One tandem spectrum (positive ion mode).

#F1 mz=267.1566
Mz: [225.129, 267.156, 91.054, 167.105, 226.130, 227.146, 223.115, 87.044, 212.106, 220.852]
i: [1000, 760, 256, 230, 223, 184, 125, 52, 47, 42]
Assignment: By mass alone: 87.044 C4H7O2+. Elutes at 3.2 min.

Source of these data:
Source given for the study: environmental samples
MS platform: Q Exactive
Preparation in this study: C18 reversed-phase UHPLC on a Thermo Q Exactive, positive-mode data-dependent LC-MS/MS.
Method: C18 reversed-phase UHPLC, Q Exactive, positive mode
Dataset: EMP 500 Metabolomics
